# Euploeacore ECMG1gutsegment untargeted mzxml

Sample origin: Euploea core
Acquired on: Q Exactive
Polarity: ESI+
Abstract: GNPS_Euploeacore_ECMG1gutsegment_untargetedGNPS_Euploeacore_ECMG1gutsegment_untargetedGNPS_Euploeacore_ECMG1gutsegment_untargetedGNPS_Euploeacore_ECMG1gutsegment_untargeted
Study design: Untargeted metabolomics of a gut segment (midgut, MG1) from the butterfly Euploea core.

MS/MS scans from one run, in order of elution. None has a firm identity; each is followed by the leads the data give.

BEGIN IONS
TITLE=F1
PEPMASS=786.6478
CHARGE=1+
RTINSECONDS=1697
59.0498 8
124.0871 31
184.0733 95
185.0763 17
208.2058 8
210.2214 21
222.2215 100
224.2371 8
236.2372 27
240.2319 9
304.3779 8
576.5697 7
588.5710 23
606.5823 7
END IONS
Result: Tentative composition C44H89N3O6P+.
Assigned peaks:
  59.0498 C3H7O+
  124.0871 C6H10N3+
  184.0733 C5H15NO4P+
  208.2058 C14H26N+
  210.2214 C14H28N+
  222.2215 C15H28N+
  224.2371 C15H30N+
  236.2372 C16H30N+
  240.2319 C15H30NO+
  576.5697 C38H74NO2+
  606.5823 C39H76NO3+

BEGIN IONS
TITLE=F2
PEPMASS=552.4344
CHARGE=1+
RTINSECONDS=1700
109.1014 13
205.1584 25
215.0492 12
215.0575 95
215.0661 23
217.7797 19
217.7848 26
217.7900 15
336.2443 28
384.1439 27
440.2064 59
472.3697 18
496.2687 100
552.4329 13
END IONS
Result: By mass alone: 109.1014 C8H13+. No confident formula. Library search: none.

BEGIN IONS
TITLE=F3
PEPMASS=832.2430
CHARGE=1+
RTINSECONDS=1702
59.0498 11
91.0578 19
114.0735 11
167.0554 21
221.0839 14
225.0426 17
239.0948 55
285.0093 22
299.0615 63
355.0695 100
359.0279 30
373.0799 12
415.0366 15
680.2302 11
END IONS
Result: Reads as siloxane background ion.

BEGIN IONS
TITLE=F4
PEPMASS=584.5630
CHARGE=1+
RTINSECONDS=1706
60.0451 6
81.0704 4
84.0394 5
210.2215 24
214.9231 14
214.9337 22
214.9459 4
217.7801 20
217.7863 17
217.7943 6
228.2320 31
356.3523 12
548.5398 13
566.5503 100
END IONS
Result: C36H74NO4+; most likely C36H73NO4 as [M+H]+. No structure assigned. Class: Sphingolipids.
Assigned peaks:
  60.0451 C2H6NO+
  81.0704 C6H9+
  210.2215 C14H28N+
  228.2320 C14H30NO+
  356.3523 C22H46NO2+
  548.5398 C36H70NO2+
  566.5503 C36H72NO3+

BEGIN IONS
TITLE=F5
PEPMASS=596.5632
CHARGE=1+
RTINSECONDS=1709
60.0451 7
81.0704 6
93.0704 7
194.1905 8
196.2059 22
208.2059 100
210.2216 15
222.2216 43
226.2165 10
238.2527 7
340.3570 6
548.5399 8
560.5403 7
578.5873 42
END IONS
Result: Tentatively the lipid Cer 37:1;O3 (C37H73NO4, [M+H]+).
Assigned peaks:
  60.0451 C2H6NO+
  81.0704 C6H9+
  93.0704 C7H9+
  194.1905 C13H24N+
  196.2059 C13H26N+
  208.2059 C14H26N+
  210.2216 C14H28N+
  222.2216 C15H28N+
  226.2165 C14H28NO+
  238.2527 C16H32N+
  340.3570 C22H46NO+
  548.5399 C36H70NO2+
  560.5403 C37H70NO2+

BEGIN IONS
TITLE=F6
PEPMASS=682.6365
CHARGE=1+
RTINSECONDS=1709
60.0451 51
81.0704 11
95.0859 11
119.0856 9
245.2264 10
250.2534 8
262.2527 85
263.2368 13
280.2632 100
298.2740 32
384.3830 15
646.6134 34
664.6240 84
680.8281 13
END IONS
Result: C42H84NO5+; most likely C42H83NO5 as [M+H]+. No structure assigned.
Assigned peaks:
  60.0451 C2H6NO+
  81.0704 C6H9+
  95.0859 C7H11+
  119.0856 C9H11+
  245.2264 C18H29+
  250.2534 C17H32N+
  262.2527 C18H32N+
  263.2368 C18H31O+
  280.2632 C18H34NO+
  298.2740 C18H36NO2+
  384.3830 C24H50NO2+
  646.6134 C42H80NO3+
  664.6240 C42H82NO4+

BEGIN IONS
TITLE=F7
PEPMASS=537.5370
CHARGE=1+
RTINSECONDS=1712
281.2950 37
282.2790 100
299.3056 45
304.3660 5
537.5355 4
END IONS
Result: Candidate ion formulas, none certain: C34H69N2O2+ (50% of fragment height). The first would be C34H68N2O2 as [M+H]+. Under C34H69N2O2+: assigned ions: 299.3056 C18H39N2O+, 282.2790 C18H36NO+, 281.2950 C18H37N2+. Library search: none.

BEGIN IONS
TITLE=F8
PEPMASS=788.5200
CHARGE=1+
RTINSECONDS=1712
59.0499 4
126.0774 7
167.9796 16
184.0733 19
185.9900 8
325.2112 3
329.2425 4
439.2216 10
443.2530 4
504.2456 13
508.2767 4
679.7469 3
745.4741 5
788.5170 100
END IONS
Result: Tentative composition C43H76NNaO8P+.
Assigned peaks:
  59.0499 C3H7O+
  439.2216 C21H37NaO6P+
  443.2530 C21H41NaO6P+
  788.5170 C43H76NNaO8P+ (precursor)

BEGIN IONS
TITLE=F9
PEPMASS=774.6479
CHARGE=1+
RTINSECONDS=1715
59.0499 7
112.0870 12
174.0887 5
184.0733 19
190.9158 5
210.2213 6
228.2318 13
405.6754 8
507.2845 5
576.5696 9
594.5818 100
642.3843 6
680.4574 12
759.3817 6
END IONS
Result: C44H88NO9+; most likely C44H87NO9 as [M+H]+. No structure assigned.
Assigned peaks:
  59.0499 C3H7O+
  184.0733 C9H12O4+•
  210.2213 C14H28N+
  228.2318 C14H30NO+
  576.5696 C38H74NO2+
  594.5818 C38H76NO3+

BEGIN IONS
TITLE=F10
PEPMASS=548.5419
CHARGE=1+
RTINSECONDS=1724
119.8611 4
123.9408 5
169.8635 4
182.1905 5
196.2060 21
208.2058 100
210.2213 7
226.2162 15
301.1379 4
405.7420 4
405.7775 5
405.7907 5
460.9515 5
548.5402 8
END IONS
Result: Candidate ion formulas, none certain: C36H70NO2+ (48% of fragment height). Under C36H70NO2+: main product ions: 226.2162 C14H28NO+, 210.2213 C14H28N+, 208.2058 C14H26N+, 196.2060 C13H26N+, 182.1905 C12H24N+. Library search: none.

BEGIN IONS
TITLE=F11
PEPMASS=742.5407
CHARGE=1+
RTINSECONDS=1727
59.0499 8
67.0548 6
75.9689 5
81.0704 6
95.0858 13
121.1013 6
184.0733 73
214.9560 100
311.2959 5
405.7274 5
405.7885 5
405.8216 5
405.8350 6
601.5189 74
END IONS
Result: Ion formula C41H77NO8P+; adduct and structure open. Class: Glycerophospholipids.
Assigned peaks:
  59.0499 C3H7O+
  67.0548 C5H7+
  81.0704 C6H9+
  95.0858 C7H11+
  121.1013 C9H13+
  184.0733 C5H15NO4P+
  311.2959 C20H39O2+
  601.5189 C39H69O4+

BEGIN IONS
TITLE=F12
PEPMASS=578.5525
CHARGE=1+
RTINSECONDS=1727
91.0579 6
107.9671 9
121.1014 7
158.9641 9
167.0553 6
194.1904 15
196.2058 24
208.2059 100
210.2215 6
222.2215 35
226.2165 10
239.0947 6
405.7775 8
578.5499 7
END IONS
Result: C37H72NO3+; most likely C37H71NO3 as [M+H]+. No structure assigned.
Assigned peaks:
  121.1014 C9H13+
  194.1904 C13H24N+
  196.2058 C13H26N+
  208.2059 C14H26N+
  210.2215 C14H28N+
  222.2215 C15H28N+
  226.2165 C14H28NO+
  578.5499 C37H72NO3+ (precursor)

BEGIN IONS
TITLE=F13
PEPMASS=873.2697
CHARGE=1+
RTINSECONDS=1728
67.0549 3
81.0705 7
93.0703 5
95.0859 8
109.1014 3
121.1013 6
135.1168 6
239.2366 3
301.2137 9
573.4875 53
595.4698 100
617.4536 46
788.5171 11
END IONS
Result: By mass alone: 135.1168 C10H15+, 121.1013 C9H13+, 95.0859 C7H11+, 81.0705 C6H9+. No confident formula. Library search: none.

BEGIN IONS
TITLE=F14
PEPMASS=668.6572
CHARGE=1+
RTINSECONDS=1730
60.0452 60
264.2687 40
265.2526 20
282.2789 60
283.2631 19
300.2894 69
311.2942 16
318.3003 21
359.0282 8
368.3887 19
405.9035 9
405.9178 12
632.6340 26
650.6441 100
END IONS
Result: Tentatively the lipid Cer 42:0;O3 (C42H85NO4, [M+H]+).
Assigned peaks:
  60.0452 C2H6NO+
  264.2687 C18H34N+
  265.2526 C18H33O+
  282.2789 C18H36NO+
  283.2631 C18H35O2+
  300.2894 C18H38NO2+
  311.2942 C20H39O2+
  318.3003 C18H40NO3+
  368.3887 C24H50NO+
  632.6340 C42H82NO2+
  650.6441 C42H84NO3+

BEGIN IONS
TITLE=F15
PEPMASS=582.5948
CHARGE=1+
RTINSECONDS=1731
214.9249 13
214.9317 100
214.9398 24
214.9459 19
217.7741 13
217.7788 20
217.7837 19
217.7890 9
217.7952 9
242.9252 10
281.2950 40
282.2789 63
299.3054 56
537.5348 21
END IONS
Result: Reads as inorganic or metal-containing ion.

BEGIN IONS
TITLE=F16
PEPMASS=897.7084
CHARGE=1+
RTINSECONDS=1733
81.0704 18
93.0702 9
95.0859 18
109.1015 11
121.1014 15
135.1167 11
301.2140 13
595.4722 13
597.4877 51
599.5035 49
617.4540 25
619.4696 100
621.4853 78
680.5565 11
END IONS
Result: By mass alone: 135.1167 C10H15+, 121.1014 C9H13+, 109.1015 C8H13+, 95.0859 C7H11+, 93.0702 C7H9+, 81.0704 C6H9+. No confident formula. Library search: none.

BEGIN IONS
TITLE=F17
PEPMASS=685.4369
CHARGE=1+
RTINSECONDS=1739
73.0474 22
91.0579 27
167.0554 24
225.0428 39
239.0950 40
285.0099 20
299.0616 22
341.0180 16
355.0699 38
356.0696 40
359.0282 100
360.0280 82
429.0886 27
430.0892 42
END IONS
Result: Ion formula C42H63NaO4P+; adduct and structure open. This ion alone may not settle the call.

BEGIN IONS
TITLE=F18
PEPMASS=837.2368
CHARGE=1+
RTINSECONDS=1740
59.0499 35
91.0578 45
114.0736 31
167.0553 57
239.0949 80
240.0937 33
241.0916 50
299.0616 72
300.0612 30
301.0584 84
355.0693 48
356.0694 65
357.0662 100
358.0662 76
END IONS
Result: By mass alone: 59.0499 C3H7O+. No confident formula. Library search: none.

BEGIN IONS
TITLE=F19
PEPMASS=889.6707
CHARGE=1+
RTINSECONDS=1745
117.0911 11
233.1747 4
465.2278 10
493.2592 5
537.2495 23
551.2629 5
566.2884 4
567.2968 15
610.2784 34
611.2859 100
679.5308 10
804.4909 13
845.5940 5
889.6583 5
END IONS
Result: Ion formula C55H94KO6+; adduct and structure open. This ion alone may not settle the call. Some main peaks are unassigned, so the spectrum may be mixed.

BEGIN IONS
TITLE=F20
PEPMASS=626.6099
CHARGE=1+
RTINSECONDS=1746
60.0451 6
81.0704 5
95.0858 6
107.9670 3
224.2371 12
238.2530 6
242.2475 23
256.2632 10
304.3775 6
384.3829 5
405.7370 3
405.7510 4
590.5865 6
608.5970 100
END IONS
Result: Probably Cer 39:0;O3, C39H79NO4, as [M+H]+.
Assigned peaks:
  60.0451 C2H6NO+
  81.0704 C6H9+
  95.0858 C7H11+
  224.2371 C15H30N+
  238.2530 C16H32N+
  242.2475 C15H32NO+
  256.2632 C16H34NO+
  384.3829 C24H50NO2+
  590.5865 C39H76NO2+
  608.5970 C39H78NO3+

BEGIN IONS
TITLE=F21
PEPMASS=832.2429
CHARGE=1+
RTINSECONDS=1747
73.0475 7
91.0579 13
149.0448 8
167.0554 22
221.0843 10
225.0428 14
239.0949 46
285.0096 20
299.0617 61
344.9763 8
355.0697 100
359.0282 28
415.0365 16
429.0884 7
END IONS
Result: Reads as siloxane background ion.

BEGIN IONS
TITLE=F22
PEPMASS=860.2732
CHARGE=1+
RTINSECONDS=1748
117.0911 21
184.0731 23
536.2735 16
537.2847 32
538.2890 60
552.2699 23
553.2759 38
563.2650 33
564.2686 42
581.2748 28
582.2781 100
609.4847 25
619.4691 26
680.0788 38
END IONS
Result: No confident formula. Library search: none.

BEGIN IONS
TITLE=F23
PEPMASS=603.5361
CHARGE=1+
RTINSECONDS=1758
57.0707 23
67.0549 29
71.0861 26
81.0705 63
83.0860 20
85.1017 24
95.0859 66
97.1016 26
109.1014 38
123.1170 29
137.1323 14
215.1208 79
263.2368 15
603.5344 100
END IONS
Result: Ion formula C39H71O4+; adduct and structure open.
Assigned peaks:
  57.0707 C4H9+
  67.0549 C5H7+
  71.0861 C5H11+
  81.0705 C6H9+
  83.0860 C6H11+
  85.1017 C6H13+
  95.0859 C7H11+
  97.1016 C7H13+
  109.1014 C8H13+
  123.1170 C9H15+
  137.1323 C10H17+
  263.2368 C18H31O+
  603.5344 C39H71O4+ (precursor)

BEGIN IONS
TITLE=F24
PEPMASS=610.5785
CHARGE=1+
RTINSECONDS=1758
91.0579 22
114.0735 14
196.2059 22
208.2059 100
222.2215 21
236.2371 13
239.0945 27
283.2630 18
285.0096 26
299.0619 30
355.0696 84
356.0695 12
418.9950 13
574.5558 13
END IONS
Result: C38H76NO4+; most likely C38H75NO4 as [M+H]+. No structure assigned.

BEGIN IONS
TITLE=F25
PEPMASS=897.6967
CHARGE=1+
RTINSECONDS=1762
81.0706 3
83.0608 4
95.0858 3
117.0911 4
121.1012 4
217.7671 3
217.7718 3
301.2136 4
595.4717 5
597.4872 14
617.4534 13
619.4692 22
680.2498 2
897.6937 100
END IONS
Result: Tentative composition C57H94NaO6+.
Assigned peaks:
  81.0706 C6H9+
  95.0858 C7H11+
  117.0911 C6H13O2+
  121.1012 C9H13+
  301.2136 C18H30NaO2+
  617.4534 C39H62NaO4+
  619.4692 C39H64NaO4+
  897.6937 C57H94NaO6+ (precursor)

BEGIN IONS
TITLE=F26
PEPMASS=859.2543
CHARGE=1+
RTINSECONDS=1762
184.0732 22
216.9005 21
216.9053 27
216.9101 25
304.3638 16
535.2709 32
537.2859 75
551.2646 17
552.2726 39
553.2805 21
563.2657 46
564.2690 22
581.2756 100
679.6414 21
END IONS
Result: No confident formula. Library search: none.

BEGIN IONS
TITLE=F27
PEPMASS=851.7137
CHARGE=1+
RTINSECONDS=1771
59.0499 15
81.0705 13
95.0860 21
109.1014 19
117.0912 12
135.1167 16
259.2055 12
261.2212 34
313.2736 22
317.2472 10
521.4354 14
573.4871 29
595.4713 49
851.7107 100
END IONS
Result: Tentative composition C55H95O6+.
Assigned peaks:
  59.0499 C3H7O+
  81.0705 C6H9+
  95.0860 C7H11+
  109.1014 C8H13+
  117.0912 C6H13O2+
  135.1167 C10H15+
  259.2055 C18H27O+
  261.2212 C18H29O+
  313.2736 C19H37O3+
  317.2472 C21H33O2+
  521.4354 C36H57O2+
  573.4871 C37H65O4+
  595.4713 C39H63O4+
  851.7107 C55H95O6+ (precursor)

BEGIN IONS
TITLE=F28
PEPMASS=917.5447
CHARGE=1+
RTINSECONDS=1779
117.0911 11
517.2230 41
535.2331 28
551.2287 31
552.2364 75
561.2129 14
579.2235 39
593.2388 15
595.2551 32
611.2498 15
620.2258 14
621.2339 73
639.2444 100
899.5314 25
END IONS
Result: Losses from the precursor: H2O to 899.5314. By mass alone: 117.0911 C6H13O2+. No confident formula. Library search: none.

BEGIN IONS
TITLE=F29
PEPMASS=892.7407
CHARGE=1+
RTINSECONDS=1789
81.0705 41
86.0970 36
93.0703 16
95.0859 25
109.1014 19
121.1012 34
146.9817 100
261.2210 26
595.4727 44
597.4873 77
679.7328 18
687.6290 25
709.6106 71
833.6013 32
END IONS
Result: Ion formula C57H98NO6+; adduct and structure open.
Assigned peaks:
  81.0705 C6H9+
  93.0703 C7H9+
  95.0859 C7H11+
  109.1014 C8H13+
  121.1012 C9H13+
  261.2210 C18H29O+
  595.4727 C39H63O4+
  597.4873 C39H65O4+
  687.6290 C45H83O4+
  709.6106 C47H81O4+
